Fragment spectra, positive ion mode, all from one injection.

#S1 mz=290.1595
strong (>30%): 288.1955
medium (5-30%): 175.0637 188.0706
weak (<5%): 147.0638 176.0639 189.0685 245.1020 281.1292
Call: Tentative composition C14H20N5O2+. Much of the strong signal is not assigned to this ion. RT = 5.2 min

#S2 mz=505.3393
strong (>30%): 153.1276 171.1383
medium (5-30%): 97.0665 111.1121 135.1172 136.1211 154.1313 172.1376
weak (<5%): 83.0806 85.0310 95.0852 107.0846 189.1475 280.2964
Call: [M+H]+ of C26H48O9; probably Rha-C10-C10, CCCCCCCC(CC(=O)O)OC(=O)CC(CCCCCCC)OC1OC(C)C(O)C(O)C1O or a near isomer. Class: Fatty Acyls. RT = 5.3 min.
Structure candidates for C26H48O9 [M+H]+, most likely first: Rha-C10-C10, CCCCCCCC(CC(=O)O)OC(=O)CC(CCCCCCC)OC1OC(C)C(O)C(O)C1O 0.79 | none of these 0.21
Peak assignments: 171.1383 C10H19O2+ | 153.1276 C10H17O+ | 135.1172 C10H15+ | 107.0846 C8H11+ | 97.0665 C6H9O+

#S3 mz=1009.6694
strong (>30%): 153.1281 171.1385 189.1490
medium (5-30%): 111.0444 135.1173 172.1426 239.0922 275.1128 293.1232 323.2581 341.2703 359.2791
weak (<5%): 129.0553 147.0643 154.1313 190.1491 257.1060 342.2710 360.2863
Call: Tentative composition C52H97O18+. RT = 5.3 min.
Structure candidates for C26H48O9 [2M+H]+, most likely first: Rha-C10-C10, CCCCCCCC(CC(=O)O)OC(=O)CC(CCCCCCC)OC1OC(C)C(O)C(O)C1O 0.30 | none of these 0.70
Peak assignments: 359.2791 C20H39O5+ | 341.2703 C20H37O4+ | 323.2581 C20H35O3+ | 293.1232 C12H21O8+ | 275.1128 C12H19O7+ | 239.0922 C12H15O5+ | 189.1490 C10H21O3+ | 171.1385 C10H19O2+ | 153.1281 C10H17O+ | 147.0643 C6H11O4+ | 135.1173 C10H15+ | 129.0553 C6H9O3+ | 111.0444 C6H7O2+

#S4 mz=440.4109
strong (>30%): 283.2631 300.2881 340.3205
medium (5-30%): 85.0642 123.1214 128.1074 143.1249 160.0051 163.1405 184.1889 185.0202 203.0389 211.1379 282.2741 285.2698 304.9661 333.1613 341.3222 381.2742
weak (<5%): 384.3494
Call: Likely formula C27H53NO3 ([M+H]+, ion C27H54NO3+). RT = 5.4 min.
Structure candidates for C27H53NO3 [M+H]+, most likely first: CCCCCCCCCCCCCCCC(=O)OCCN1C(C)(C)CC(O)CC1(C)C (in silico) 0.22 | none of these 0.78
Peak assignments: 384.3494 C23H46NO3+ (loss of C4H8) | 340.3205 C21H42NO2+ (loss of C6H12O) | 300.2881 C18H38NO2+ (loss of C9H16O) | 283.2631 C18H35O2+ (loss of C9H19NO) | 128.1074 C7H14NO+ | 85.0642 C5H9O+

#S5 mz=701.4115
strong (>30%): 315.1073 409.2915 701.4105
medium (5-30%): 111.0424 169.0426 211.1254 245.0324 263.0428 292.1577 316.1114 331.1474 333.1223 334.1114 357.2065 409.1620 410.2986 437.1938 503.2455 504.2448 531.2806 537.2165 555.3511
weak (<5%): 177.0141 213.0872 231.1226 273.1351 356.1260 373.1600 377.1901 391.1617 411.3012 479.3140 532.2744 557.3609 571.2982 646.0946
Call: Likely formula C34H62O13 ([M+Na]+, ion C34H62NaO13+). A better scan would help confirm this. RT = 5.4 min.
Structure candidates for C34H62O13 [M+Na]+, most likely first: CCCCCCCCCC(CC(=O)O)OC(=O)CC(CCCCCCC)OC1OC(C)C(O)C(O)C1OC1OC(C)C(O)C(O)C1O 0.27 | none of these 0.73
Peak assignments: 701.4105 C34H62NaO13+ (precursor) | 557.3609 C28H54NaO9+ (loss of C6H8O4) | 555.3511 C28H52NaO9+ (loss of C6H10O4) | 273.1351 C13H21O6+ | 263.0428 C9H11O9+ | 177.0141 C7H6NaO4+

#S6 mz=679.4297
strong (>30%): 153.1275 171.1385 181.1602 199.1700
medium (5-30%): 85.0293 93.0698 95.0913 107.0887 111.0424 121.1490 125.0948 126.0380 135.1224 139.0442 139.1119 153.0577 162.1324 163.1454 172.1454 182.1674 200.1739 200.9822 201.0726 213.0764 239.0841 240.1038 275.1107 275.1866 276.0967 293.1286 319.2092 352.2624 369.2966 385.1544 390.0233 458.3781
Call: Tentative composition C34H63O13+. A better scan would help confirm this. RT = 5.4 min.
Structure candidates for C34H62O13 [M+H]+, most likely first: CCCCCCCCCC(CC(=O)O)OC(=O)CC(CCCCCCC)OC1OC(C)C(O)C(O)C1OC1OC(C)C(O)C(O)C1O 0.09 | CCCCCCCCCC(CC(=O)OC(CCCCCCC)CC(=O)O)OC1OC(C)C(O)C(O)C1OC1OC(C)C(O)C(O)C1O 0.07 | none of these 0.84
Peak assignments: 369.2966 C22H41O4+ | 275.1866 C14H27O5+ | 275.1107 C12H19O7+ | 239.0841 C19H11+ | 213.0764 C10H13O5+ | 199.1700 C12H23O2+ | 181.1602 C12H21O+ | 171.1385 C10H19O2+ | 153.1275 C10H17O+ | 139.1119 C9H15O+ | 125.0948 C8H13O+ | 111.0424 C6H7O2+ | 93.0698 C7H9+ | 85.0293 C4H5O2+

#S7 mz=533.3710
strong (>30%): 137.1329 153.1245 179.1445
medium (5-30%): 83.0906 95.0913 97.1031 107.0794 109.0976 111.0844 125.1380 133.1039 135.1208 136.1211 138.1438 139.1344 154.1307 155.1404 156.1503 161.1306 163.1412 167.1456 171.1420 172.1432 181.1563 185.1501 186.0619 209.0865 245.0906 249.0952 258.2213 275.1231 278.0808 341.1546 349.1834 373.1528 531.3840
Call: Tentative composition C28H53O9+. Much of the strong signal is not assigned to this ion. RT = 5.4 min

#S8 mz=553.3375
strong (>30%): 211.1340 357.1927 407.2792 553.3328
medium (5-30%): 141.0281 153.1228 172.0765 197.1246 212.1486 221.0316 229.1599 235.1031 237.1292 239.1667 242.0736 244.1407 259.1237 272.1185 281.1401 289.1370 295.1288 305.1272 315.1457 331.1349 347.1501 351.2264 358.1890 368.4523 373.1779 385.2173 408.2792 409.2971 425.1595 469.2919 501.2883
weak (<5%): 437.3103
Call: Likely formula C28H50O9 ([M+Na]+, ion C28H50NaO9+). Class: Fatty Acyls. A better scan would help confirm this. RT = 5.5 min.
Structure candidates for C28H50O9 [M+Na]+, most likely first: CCCCCCC=CCC(CC(=O)OC(CCCCCCC)CC(=O)O)OC1OC(C)C(O)C(O)C1O 0.18 | CCCCCCCC=CC(CC(=O)O)OC(=O)CC(CCCCCCC)OC1OC(C)C(O)C(O)C1O (in silico) 0.06 | none of these 0.76
Peak assignments: 553.3328 C28H50NaO9+ (precursor) | 437.3103 C22H45O8+ (loss of C6H5NaO) | 385.2173 C18H34NaO7+ (loss of C10H16O2) | 357.1927 C18H29O7+ (loss of C10H21NaO2) | 315.1457 C15H23O7+ | 281.1401 C15H21O5+ | 239.1667 C14H23O3+ | 237.1292 C17H17O+ | 229.1599 C16H21O+ | 221.0316 C7H9O8+ | 211.1340 C12H19O3+

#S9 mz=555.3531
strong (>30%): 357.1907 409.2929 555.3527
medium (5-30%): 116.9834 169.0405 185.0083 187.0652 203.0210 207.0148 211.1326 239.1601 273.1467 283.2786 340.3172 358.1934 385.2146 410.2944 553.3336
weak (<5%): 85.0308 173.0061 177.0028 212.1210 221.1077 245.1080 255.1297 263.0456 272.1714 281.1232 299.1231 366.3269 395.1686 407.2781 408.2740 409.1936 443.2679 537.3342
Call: [M+Na]+ of C28H52O9; a weak lead is CCCCCCCCCC(CC(=O)O)OC(=O)CC(CCCCCCC)OC1OC(C)C(O)C(O)C1O or something close to it. A better scan would help confirm this. RT = 5.7 min.
Structure candidates for C28H52O9 [M+Na]+, most likely first: CCCCCCCCCC(CC(=O)O)OC(=O)CC(CCCCCCC)OC1OC(C)C(O)C(O)C1O 0.34 | CCCCCCCCCC(CC(=O)OC(CCCCCCC)CC(=O)O)OC1OC(C)C(O)C(O)C1O 0.11 | none of these 0.55
Peak assignments: 555.3527 C28H52NaO9+ (precursor) | 537.3342 C28H50NaO8+ (loss of H2O) | 443.2679 C23H39O8+ (loss of C5H13NaO) | 409.2929 C22H42NaO5+ (loss of C6H10O4) | 407.2781 C22H40NaO5+ (loss of C6H12O4) | 281.1232 C11H21O8+ | 239.1601 C12H24NaO3+ | 207.0148 C6H7O8+ | 203.0210 C7H7O7+ | 185.0083 C7H5O6+ | 177.0028 C5H5O7+ | 116.9834 C3HO5+

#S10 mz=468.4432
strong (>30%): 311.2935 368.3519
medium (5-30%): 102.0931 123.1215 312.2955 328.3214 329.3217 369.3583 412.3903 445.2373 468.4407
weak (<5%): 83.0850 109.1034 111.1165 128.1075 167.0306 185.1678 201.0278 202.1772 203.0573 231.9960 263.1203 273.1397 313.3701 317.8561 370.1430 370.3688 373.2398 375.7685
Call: [M+H]+ of C29H57NO3; a weak lead is CCCCCCCCCCCCCCCCCC(=O)OCCN1C(C)(C)CC(O)CC1(C)C or something close to it. RT = 5.8 min.
Structure candidates for C29H57NO3 [M+H]+, most likely first: CCCCCCCCCCCCCCCCCC(=O)OCCN1C(C)(C)CC(O)CC1(C)C 0.67 | none of these 0.33
Peak assignments: 468.4407 C29H58NO3+ (precursor) | 370.3688 C23H48NO2+ (loss of C6H10O) | 368.3519 C23H46NO2+ (loss of C6H12O) | 328.3214 C20H42NO2+ (loss of C9H16O) | 311.2935 C20H39O2+ (loss of C9H19NO) | 102.0931 C5H12NO+ | 83.0850 C6H11+

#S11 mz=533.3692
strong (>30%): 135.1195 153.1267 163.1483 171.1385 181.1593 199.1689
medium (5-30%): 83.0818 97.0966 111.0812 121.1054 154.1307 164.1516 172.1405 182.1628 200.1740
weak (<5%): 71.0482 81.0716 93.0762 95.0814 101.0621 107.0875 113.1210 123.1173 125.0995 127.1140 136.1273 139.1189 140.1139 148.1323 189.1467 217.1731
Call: [M+H]+ of C28H52O9; a weak lead is CCCCCCCCCC(CC(=O)OC(CCCCCCC)CC(=O)O)OC1OC(C)C(O)C(O)C1O or something close to it. Class: Fatty Acyls. RT = 5.8 min.
Structure candidates for C28H52O9 [M+H]+, most likely first: CCCCCCCCCC(CC(=O)OC(CCCCCCC)CC(=O)O)OC1OC(C)C(O)C(O)C1O 0.26 | CCCCCCCCCC(CC(=O)O)OC(=O)CC(CCCCCCC)OC1OC(C)C(O)C(O)C1O 0.18 | none of these 0.56
Peak assignments: 199.1689 C12H23O2+ | 181.1593 C12H21O+ | 171.1385 C10H19O2+ | 163.1483 C12H19+ | 153.1267 C10H17O+ | 111.0812 C7H11O+ | 81.0716 C6H9+

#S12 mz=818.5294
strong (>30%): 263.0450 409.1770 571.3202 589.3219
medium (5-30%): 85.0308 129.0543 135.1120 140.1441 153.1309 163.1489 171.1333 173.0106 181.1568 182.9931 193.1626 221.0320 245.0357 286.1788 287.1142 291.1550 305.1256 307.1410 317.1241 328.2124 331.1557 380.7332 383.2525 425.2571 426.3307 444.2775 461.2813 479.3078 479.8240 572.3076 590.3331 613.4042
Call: Tentative composition C42H76NO14+. RT = 5.8 min.
Peak assignments: 590.3331 C25H52NO14+ | 589.3219 C29H49O12+ | 572.3076 C28H46NO11+ | 409.1770 C28H25O3+ | 331.1557 C19H23O5+ | 328.2124 C17H30NO5+ | 317.1241 C14H21O8+ | 287.1142 C13H19O7+ | 286.1788 C18H24NO2+ | 181.1568 C12H21O+ | 163.1489 C12H19+ | 140.1441 C9H18N+ | 129.0543 C6H9O3+

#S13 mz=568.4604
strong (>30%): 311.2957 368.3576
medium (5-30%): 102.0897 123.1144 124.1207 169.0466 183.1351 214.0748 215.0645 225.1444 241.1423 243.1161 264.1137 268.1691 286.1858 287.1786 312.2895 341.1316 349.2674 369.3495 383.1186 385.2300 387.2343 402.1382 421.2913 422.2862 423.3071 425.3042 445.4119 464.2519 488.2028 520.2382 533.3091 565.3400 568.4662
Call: Tentative composition C33H62NO6+. A better scan would help confirm this. Much of the strong signal is not assigned to this ion. RT = 5.9 min

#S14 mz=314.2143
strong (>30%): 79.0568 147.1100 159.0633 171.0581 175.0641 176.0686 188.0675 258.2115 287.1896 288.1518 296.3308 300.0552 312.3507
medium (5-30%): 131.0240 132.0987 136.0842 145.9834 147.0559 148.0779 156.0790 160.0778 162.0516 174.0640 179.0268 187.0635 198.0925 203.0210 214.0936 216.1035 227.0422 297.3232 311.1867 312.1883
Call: Tentative composition C20H28NO2+. A better scan would help confirm this. RT = 6.0 min

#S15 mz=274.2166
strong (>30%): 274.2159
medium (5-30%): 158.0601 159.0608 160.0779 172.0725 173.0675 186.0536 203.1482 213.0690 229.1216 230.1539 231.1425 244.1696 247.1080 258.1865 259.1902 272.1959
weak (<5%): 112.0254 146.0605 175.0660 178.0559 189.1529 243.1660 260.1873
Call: Composition C18H28NO+; not identified further. A better scan would help confirm this. RT = 6.1 min

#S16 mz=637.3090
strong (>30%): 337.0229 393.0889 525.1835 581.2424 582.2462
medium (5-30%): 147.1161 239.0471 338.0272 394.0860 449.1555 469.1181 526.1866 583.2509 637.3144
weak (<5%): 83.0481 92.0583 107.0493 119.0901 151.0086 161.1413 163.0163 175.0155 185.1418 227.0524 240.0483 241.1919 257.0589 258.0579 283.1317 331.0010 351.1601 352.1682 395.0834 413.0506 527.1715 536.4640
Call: Tentative composition C33H51O8P2+. RT = 6.3 min.
Structure candidates for C33H50O8P2 [M+H]+, most likely first: CC(C)(C)c1ccc(OP2(=O)OCC3(CO2)COP(=O)(Oc2ccc(C(C)(C)C)cc2C(C)(C)C)OC3)c(C(C)(C)C)c1 0.47 | none of these 0.53
Peak assignments: 581.2424 C29H43O8P2+ (loss of C4H8) | 525.1835 C25H35O8P2+ (loss of C8H16) | 469.1181 C21H27O8P2+ (loss of C12H24) | 393.0889 C15H23O8P2+ | 147.1161 C11H15+

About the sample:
Organism or sample type: Pseudomonas aeruginosa
MS platform: microTOF LC
Sample: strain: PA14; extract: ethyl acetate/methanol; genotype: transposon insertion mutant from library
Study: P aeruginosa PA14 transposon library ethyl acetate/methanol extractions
Keywords: proteomics
Repository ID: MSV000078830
